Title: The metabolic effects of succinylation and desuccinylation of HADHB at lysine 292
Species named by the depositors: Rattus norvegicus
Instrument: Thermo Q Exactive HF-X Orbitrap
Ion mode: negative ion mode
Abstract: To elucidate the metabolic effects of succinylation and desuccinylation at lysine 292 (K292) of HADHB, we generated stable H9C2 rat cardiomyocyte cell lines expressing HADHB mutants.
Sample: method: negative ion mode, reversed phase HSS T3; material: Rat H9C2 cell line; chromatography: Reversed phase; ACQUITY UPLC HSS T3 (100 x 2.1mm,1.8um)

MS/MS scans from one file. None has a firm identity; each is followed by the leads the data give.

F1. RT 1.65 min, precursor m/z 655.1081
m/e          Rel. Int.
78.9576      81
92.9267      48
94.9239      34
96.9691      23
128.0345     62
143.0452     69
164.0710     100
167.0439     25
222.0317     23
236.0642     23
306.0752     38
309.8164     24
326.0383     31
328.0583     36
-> Low-mass fragments fit 143.0452 C5H7N2O3-, 128.0345 C5H6NO3-.

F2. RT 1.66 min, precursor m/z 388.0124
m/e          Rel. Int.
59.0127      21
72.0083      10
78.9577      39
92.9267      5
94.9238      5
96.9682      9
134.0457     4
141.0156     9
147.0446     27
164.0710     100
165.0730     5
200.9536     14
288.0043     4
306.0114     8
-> Low-mass fragments fit 72.0083 C2H2NO2-, 59.0127 C2H3O2-.

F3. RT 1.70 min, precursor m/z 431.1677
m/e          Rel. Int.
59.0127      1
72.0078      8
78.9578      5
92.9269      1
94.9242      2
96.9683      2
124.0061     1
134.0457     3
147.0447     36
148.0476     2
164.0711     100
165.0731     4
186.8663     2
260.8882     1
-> Unassigned.

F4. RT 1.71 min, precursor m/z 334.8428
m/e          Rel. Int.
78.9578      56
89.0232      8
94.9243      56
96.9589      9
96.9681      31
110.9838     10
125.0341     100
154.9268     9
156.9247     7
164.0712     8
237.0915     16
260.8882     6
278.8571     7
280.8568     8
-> Likely inorganic or metal-containing ion.

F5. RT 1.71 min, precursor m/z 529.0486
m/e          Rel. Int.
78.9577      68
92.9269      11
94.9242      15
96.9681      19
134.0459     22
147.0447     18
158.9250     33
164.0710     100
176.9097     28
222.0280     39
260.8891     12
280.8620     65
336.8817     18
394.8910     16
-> Likely inorganic or metal-containing ion.

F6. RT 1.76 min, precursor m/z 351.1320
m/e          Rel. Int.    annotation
72.0083      9            C2H2NO2-
103.0547     2
147.0448     40           C9H7O2-
148.0472     2
164.0712     100          C9H10NO2-
165.0732     4
-> C18H20N2NaO4-; most likely C18H22N2O4 as [M+Na-2H]-. No structure assigned. Another ion of the same compound would help confirm this.

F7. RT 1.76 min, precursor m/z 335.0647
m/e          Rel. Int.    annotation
78.9577      27           O3P-
89.0232      3
94.9242      25
96.9681      11           H2O4P-
110.9837     10           CH4O4P-
125.0339     100          C5H5N2O2-
154.9264     4
156.9244     5
164.0708     3
191.0097     7            C6H8O5P-
209.0220     5
237.0915     6
278.8560     3
280.8565     4
-> [M-H]- of C11H17N2O8P; a weak lead is COP(=O)(O)OCC1OC(n2cc(C)c(=O)[nH]c2=O)CC1O or something close to it.

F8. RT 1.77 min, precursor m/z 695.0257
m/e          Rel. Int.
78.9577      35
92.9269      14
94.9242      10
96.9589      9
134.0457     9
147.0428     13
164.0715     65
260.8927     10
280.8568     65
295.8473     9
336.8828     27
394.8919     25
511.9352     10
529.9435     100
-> Likely inorganic or metal-containing ion.

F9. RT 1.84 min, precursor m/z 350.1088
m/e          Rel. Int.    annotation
72.0077      10           C2H2NO2-
78.9578      10
87.0075      29           C3H3O3-
92.9270      7
94.9241      2
96.9681      2
98.0599      5            C5H8NO-
147.0448     39           C9H7O2-
164.0711     100          C9H10NO2-
170.0455     2
185.0565     2
186.8646     1
234.8656     1
324.7986     1
-> Best ion formula, uncertain: C13H20NO10-.
Structure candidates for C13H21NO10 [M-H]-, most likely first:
- N-Acetyl-9-O-acetylneuraminic acid, CC(=O)NC1C(O)CC(O)(C(=O)O)OC1C(O)C(O)COC(C)=O (0.11)
- 7-O-Acetyl-N-acetylneuraminic acid, CC(=O)NC1C(O)CC(O)(C(=O)O)OC1C(OC(C)=O)C(O)CO (0.03)
- other (0.86)

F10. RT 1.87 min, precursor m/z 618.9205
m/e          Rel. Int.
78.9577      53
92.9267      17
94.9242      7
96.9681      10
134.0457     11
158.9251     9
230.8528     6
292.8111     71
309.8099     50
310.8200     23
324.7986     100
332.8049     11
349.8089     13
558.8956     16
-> Likely inorganic or metal-containing ion.

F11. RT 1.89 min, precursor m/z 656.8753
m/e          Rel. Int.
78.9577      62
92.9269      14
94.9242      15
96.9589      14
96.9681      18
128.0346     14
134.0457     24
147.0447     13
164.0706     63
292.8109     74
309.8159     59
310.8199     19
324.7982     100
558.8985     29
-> Likely inorganic or metal-containing ion.

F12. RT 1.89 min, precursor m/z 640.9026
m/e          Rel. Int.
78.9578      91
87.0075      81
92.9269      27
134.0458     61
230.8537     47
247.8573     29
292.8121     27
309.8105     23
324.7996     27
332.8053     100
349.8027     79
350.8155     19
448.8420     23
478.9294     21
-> Likely inorganic or metal-containing ion.

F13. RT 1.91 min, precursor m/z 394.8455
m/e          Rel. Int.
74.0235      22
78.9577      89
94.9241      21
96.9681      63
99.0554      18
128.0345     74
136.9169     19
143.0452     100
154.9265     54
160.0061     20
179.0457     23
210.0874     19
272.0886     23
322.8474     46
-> Likely inorganic or metal-containing ion. This scan alone may not settle the call.

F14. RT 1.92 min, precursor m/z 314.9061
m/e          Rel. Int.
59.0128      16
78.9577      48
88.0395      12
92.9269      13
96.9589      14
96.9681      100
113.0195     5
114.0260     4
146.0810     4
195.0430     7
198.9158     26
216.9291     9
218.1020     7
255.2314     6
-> Likely inorganic or metal-containing ion.

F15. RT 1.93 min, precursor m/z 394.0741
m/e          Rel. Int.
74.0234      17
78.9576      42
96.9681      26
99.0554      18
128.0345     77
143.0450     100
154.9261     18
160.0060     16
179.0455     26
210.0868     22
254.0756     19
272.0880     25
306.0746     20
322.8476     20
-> Low-mass fragments fit 143.0450 C5H7N2O3-, 128.0345 C5H6NO3-, 99.0554 C4H7N2O-.

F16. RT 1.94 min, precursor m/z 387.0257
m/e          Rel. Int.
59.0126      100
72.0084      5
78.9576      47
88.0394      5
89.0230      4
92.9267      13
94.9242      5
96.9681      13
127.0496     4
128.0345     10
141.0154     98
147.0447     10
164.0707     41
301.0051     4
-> Probably not a sample metabolite as such: salt cluster ion, C10H15O10Na4-.

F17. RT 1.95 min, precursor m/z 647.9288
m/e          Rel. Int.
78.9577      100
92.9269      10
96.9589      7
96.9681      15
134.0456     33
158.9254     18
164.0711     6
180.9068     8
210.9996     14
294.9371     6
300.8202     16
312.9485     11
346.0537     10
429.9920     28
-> Likely inorganic or metal-containing ion.

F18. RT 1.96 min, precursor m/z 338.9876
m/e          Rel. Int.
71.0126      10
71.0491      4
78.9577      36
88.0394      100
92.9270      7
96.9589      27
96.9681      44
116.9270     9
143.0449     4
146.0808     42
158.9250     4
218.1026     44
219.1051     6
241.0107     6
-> C6H13O12P2-; most likely C6H14O12P2 as [M-H]-. No structure assigned. Some main peaks are unassigned, so the spectrum may be mixed.

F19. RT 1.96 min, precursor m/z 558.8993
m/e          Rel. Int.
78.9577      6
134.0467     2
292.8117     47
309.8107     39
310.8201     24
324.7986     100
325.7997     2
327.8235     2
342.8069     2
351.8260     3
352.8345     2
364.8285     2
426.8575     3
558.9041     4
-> Likely inorganic or metal-containing ion.

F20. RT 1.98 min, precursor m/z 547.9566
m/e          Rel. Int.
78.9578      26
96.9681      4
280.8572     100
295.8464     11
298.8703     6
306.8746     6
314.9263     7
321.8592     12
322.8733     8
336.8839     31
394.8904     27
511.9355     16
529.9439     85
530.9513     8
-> Likely inorganic or metal-containing ion.

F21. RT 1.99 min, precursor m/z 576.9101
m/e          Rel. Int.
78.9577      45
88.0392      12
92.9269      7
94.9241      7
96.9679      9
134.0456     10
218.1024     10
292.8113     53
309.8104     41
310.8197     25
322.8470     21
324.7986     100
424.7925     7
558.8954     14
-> Likely inorganic or metal-containing ion.

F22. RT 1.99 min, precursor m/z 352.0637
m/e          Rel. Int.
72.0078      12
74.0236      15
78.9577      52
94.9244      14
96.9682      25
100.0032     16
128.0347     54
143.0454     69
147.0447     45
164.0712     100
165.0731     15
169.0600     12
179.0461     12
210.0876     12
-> Low-mass fragments fit 169.0600 C7H9N2O3-, 143.0454 C5H7N2O3-, 128.0347 C5H6NO3-, 100.0032 C3H2NO3-, 74.0236 C2H4NO2-. Commonly read as 74.0236 (glycinate), though other structures fit.

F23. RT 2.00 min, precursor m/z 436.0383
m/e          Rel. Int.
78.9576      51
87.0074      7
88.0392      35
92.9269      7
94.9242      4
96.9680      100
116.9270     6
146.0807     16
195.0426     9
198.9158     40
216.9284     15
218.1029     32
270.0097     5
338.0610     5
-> Low-mass fragments fit 146.0807 C6H12NO3-, 88.0392 C3H6NO2-, 87.0074 C3H3O3-.

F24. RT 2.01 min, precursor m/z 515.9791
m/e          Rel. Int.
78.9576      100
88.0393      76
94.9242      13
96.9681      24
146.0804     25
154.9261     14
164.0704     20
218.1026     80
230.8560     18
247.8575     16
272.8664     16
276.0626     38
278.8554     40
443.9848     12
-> Likely inorganic or metal-containing ion.

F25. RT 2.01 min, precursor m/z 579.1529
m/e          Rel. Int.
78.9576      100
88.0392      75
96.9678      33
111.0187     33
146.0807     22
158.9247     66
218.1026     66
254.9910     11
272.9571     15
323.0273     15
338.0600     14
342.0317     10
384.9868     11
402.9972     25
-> Low-mass fragments fit 146.0807 C6H12NO3-, 111.0187 C4H3N2O2-, 88.0392 C3H6NO2-.

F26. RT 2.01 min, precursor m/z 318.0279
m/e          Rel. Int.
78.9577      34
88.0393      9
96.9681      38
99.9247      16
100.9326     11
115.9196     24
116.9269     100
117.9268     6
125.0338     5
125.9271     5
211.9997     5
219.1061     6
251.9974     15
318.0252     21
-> Likely inorganic or metal-containing ion.

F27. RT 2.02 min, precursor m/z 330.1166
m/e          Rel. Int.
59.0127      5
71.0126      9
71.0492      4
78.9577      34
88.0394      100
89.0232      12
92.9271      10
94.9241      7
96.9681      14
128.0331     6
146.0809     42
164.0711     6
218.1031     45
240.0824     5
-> Low-mass fragments fit 146.0809 C6H12NO3-, 89.0232 C3H5O3-, 88.0394 C3H6NO2-, 59.0127 C2H3O2-.

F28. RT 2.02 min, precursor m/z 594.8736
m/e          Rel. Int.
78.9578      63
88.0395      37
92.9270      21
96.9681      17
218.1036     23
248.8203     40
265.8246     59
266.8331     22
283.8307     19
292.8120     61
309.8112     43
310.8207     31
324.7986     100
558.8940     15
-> Likely inorganic or metal-containing ion.

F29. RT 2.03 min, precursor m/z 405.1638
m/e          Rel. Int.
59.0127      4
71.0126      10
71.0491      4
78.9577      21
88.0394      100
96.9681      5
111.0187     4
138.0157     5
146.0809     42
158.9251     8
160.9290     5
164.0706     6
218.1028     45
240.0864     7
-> Low-mass fragments fit 146.0809 C6H12NO3-, 88.0394 C3H6NO2-.
